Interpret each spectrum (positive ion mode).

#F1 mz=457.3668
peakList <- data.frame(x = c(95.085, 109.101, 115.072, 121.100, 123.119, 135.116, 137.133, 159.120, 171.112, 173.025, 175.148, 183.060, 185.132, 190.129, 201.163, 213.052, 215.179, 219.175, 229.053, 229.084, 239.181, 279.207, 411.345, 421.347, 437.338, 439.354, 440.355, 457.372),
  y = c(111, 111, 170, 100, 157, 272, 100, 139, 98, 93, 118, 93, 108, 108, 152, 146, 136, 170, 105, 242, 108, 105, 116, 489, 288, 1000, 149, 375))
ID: Ion formula C30H49O3+; adduct and structure open. Eluted at 10.5 min.

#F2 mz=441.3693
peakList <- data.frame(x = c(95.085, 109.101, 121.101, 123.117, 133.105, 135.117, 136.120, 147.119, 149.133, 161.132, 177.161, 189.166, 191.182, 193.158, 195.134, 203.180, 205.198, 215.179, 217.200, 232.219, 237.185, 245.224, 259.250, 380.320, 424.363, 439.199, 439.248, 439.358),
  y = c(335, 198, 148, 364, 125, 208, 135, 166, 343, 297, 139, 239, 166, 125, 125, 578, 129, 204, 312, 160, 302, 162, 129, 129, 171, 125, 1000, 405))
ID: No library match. No formula scored well. Low-mass fragments fit 161.132 C12H17+, 135.117 C10H15+, 123.117 C9H15+, 121.101 C9H13+, 109.101 C8H13+. Eluted at 10.6 min.

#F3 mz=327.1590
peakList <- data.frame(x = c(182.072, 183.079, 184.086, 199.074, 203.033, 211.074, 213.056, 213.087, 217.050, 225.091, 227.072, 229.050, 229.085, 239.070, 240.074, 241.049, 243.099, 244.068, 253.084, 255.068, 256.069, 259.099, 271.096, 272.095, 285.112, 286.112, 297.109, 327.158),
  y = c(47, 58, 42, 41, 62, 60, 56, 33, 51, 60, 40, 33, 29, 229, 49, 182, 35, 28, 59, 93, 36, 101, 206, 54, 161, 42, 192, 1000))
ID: Ion formula C20H23O4+; adduct and structure open. This scan alone may not settle the call. Eluted at 10.8 min.

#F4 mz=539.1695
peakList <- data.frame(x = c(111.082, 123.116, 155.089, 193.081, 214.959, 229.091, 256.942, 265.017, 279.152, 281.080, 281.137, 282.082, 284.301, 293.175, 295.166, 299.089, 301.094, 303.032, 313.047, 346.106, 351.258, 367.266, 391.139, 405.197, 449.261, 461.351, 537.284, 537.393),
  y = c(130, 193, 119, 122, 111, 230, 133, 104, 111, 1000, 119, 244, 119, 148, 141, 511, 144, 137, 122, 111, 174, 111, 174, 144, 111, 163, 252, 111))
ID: Ion formula C30H28NaO8+; adduct and structure open. This scan alone may not settle the call. Eluted at 10.6 min.

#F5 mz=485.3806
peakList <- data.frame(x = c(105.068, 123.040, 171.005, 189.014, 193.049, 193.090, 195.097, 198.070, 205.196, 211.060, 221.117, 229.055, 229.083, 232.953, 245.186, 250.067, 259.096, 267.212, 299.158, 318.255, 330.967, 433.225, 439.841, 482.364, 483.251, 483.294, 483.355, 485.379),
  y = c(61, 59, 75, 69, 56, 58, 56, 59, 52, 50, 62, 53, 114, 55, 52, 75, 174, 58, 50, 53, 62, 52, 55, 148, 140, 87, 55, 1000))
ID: Best ion formula, uncertain: C26H54NaO6+. This ion alone may not settle the call. Eluted at 10.6 min.

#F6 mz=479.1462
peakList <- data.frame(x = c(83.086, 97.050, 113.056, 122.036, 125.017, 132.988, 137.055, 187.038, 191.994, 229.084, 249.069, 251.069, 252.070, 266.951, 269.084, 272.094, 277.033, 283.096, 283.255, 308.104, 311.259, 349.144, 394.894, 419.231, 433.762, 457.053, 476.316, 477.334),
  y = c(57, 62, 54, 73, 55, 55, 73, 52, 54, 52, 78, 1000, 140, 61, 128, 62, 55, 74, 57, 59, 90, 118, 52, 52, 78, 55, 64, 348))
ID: Ion formula C28H24NaO6+; adduct and structure open. This scan alone may not settle the call. (p = 0.97). Eluted at 10.5 min.
Peaks: 349.144 = C22H21O4+; 283.096 = C17H15O4+; 251.069 = C16H11O3+; 229.084 = C12H14NaO3+; 187.038 = C11H7O3+; 113.056 = C4H10NaO2+; 83.086 = C6H11+

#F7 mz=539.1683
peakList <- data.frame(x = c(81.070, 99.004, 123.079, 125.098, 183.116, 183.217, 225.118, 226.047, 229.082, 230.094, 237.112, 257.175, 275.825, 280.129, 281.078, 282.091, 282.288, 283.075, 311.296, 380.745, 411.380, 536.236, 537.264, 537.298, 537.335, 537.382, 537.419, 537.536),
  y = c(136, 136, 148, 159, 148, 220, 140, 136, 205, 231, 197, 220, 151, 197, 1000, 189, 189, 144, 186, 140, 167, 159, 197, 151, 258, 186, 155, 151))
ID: Ion formula C30H28NaO8+; adduct and structure open. This scan alone may not settle the call. Eluted at 10.6 min.

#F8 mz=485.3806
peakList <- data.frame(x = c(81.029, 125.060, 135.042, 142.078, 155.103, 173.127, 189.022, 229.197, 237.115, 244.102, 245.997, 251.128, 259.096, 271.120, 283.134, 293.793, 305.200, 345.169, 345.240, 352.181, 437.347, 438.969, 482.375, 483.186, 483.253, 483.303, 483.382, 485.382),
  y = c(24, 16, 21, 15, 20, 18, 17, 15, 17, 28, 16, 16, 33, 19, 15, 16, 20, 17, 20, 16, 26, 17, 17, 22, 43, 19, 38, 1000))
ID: Best ion formula, uncertain: C26H54NaO6+. This ion alone may not settle the call. Eluted at 10.5 min.

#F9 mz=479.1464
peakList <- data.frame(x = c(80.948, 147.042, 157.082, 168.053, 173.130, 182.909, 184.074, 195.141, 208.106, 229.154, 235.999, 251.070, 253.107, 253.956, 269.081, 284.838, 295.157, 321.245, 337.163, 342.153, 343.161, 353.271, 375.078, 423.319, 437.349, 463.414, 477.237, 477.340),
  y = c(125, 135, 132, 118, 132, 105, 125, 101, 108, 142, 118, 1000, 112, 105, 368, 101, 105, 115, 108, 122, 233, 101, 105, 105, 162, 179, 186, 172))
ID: Best ion formula, uncertain: C28H24NaO6+. Eluted at 10.7 min.

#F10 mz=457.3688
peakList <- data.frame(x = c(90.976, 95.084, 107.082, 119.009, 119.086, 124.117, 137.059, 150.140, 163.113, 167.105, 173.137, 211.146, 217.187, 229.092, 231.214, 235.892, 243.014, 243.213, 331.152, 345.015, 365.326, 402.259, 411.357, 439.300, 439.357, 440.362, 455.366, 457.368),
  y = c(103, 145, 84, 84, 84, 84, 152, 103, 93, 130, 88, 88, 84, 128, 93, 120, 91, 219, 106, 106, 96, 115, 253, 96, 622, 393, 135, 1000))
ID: Best ion formula, uncertain: C30H49O3+. Eluted at 10.8 min.

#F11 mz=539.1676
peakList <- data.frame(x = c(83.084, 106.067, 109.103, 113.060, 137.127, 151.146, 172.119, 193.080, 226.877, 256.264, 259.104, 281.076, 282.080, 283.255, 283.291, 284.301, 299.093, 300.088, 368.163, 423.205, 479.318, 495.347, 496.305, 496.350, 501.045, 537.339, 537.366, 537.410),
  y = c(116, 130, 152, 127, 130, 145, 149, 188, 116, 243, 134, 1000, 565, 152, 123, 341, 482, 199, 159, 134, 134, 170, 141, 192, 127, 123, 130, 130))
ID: Best ion formula, uncertain: C30H28NaO8+. Some main peaks are unassigned, so the spectrum may be mixed. Eluted at 10.5 min.

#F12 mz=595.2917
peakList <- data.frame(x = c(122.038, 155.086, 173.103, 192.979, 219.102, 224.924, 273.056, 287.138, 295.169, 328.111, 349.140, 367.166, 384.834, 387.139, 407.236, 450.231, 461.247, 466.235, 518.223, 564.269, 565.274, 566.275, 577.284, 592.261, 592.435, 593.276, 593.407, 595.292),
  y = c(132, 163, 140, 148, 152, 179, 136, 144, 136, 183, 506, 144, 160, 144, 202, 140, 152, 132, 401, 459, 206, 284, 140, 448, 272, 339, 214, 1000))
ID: Best ion formula, uncertain: C35H39N4O5+. This scan alone may not settle the call. Eluted at 10.5 min.

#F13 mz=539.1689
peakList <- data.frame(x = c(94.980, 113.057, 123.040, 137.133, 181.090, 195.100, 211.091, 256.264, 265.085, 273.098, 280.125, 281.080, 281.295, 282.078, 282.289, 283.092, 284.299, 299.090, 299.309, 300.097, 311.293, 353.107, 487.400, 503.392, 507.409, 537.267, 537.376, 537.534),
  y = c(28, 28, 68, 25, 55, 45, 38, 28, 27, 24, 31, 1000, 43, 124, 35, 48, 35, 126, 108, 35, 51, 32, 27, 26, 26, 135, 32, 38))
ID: Ion formula C30H28NaO8+; adduct and structure open. This scan alone may not settle the call. (p = 0.94). Eluted at 10.7 min.
Peaks: 299.090 = C17H15O5+; 281.080 = C17H13O4+

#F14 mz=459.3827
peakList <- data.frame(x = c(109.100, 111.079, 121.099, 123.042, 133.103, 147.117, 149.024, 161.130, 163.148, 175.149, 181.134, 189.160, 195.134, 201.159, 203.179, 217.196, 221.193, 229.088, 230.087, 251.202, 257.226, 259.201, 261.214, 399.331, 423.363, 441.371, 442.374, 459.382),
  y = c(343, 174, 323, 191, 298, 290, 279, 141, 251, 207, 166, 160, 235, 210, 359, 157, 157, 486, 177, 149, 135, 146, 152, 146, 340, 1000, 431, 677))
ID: Ion formula C30H51O3+; adduct and structure open. Eluted at 10.6 min.

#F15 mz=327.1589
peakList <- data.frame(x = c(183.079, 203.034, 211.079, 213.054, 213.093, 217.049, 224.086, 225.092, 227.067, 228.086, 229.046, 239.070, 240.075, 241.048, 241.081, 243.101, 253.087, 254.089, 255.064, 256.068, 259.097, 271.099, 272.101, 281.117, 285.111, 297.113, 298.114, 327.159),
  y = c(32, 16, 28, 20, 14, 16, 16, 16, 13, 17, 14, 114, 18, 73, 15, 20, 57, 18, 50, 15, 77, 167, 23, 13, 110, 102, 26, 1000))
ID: Ion formula C20H23O4+; adduct and structure open. This scan alone may not settle the call. Eluted at 10.8 min.

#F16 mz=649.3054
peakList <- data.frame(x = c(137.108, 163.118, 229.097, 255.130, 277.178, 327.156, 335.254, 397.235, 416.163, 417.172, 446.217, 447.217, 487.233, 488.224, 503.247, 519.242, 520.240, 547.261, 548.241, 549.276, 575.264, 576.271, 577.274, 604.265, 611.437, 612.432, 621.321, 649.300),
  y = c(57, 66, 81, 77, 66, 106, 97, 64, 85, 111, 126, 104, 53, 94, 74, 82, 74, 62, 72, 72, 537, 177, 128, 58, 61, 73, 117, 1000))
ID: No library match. No formula scored well. Losses from the precursor: C6H10O4 to 503.247. Low-mass fragments fit 137.108 C8H13N2+. Eluted at 10.6 min.

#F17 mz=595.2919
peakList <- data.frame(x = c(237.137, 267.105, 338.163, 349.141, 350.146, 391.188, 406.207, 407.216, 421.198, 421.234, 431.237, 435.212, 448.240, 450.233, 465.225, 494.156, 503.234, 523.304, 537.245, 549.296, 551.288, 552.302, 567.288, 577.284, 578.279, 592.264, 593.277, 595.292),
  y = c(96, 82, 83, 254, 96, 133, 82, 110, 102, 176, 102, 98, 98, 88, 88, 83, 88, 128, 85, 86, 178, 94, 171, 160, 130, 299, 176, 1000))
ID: Best ion formula, uncertain: C35H39N4O5+. This scan alone may not settle the call. Eluted at 10.5 min.

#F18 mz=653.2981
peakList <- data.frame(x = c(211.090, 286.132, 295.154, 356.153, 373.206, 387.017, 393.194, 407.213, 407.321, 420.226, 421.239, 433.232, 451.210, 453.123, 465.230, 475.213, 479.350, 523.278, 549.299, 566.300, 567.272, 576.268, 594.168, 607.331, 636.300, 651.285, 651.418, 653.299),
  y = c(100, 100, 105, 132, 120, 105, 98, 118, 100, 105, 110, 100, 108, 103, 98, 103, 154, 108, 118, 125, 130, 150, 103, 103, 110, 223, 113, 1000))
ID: Best ion formula, uncertain: C37H41N4O7+. This scan alone may not settle the call. Eluted at 10.8 min.

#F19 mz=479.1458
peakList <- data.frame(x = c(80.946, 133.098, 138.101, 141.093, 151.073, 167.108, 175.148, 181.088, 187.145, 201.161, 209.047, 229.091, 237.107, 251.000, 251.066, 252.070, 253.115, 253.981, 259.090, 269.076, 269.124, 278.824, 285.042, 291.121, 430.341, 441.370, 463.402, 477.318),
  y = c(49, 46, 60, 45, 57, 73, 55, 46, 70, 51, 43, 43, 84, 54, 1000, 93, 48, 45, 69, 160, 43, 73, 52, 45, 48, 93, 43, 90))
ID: Ion formula C28H24NaO6+; adduct and structure open. This scan alone may not settle the call. Eluted at 10.6 min.

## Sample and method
Species: Citrus sinensis
Acquired on: maXis 4G
Preparation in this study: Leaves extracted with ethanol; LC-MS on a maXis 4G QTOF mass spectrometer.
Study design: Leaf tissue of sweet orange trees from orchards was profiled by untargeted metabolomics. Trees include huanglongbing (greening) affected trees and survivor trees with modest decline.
Method: maXis 4G LC-MS
Extract: ethanol
Material: leaf
Study: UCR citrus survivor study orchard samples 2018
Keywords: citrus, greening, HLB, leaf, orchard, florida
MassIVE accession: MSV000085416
